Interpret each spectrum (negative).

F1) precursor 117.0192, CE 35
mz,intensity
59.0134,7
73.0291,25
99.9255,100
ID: Ion formula C4H5O4-; adduct and structure open. The spectrum may be mixed. It comes off at 431 s.

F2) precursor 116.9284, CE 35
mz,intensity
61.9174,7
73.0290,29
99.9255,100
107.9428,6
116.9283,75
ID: Reads as inorganic or metal-containing ion. Estimated probability 0.65. It comes off at 432 s.

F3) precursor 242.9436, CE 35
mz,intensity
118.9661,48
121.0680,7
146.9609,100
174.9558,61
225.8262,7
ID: Reads as inorganic or metal-containing ion. A better scan would help confirm this. Estimated probability 0.78. It comes off at 433 s.

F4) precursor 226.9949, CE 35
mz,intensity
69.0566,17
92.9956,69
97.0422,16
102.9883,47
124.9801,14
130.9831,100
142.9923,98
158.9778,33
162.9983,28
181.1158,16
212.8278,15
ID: Tentative composition C5H2F7O2-. The call may need more than this one scan. Some main peaks are unassigned, so the spectrum may be mixed. The spectrum may be mixed. It comes off at 433 s.

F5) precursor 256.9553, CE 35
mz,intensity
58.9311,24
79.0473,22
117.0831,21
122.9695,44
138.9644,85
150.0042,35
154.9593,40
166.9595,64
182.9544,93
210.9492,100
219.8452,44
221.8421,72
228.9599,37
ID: Reads as inorganic or metal-containing ion. Estimated probability 0.80. It comes off at 433 s.

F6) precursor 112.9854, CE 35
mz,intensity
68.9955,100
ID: [M-H]- of C2HF3O2; best candidate, uncertain: Trifluoroacetic acid, O=C(O)C(F)(F)F. Estimated probability 0.51. It comes off at 434 s.
Candidates for C2HF3O2 [M-H]-, with the chance of each: 0.51 Trifluoroacetic acid, O=C(O)C(F)(F)F; 0.49 none of these
Peaks: 68.9955 = CF3- (CO2 lost)

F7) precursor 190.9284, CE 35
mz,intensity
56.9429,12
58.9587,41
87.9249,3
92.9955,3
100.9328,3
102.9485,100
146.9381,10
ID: Reads as inorganic or metal-containing ion. Estimated probability 0.80. It comes off at 434 s.

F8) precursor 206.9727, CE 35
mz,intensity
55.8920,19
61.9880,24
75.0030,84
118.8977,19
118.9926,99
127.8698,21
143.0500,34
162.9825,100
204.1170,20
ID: Reads as inorganic or metal-containing ion. A better scan would help confirm this. Estimated probability 0.78. It comes off at 434 s.

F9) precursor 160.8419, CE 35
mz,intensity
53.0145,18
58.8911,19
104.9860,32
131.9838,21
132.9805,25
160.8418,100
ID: Reads as inorganic or metal-containing ion. A better scan would help confirm this. Estimated probability 0.78. It comes off at 434 s.

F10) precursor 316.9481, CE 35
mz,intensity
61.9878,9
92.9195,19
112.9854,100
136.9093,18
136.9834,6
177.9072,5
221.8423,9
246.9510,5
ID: Reads as inorganic or metal-containing ion. Estimated probability 0.80. It comes off at 434 s.

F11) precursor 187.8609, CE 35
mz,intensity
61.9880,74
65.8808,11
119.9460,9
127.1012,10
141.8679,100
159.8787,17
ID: Reads as inorganic or metal-containing ion. A better scan would help confirm this. Estimated probability 0.78. It comes off at 434 s.

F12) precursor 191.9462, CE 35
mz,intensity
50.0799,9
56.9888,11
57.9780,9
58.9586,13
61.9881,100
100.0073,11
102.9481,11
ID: Reads as inorganic or metal-containing ion. A better scan would help confirm this. Estimated probability 0.78. It comes off at 435 s.

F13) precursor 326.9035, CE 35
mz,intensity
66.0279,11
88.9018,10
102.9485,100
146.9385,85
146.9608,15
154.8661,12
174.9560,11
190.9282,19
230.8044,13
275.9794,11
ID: Reads as inorganic or metal-containing ion. Estimated probability 0.80. It comes off at 435 s.

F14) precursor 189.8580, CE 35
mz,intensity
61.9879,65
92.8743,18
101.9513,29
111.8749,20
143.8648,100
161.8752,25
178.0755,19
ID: Reads as inorganic or metal-containing ion. A better scan would help confirm this. Estimated probability 0.78. It comes off at 435 s.

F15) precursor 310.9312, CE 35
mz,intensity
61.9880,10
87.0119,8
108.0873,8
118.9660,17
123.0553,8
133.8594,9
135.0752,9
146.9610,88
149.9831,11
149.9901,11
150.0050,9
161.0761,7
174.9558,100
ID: Reads as inorganic or metal-containing ion. Estimated probability 0.80. It comes off at 435 s.

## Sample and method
Organism: Vibrio cholerae
Instrument: Thermo Fusion Orbitrap
Material: bacterial cells
Strain: N16961 background
Genotype: wild type
Method: rp neg
Sample: sample source: Bacterial origin
Data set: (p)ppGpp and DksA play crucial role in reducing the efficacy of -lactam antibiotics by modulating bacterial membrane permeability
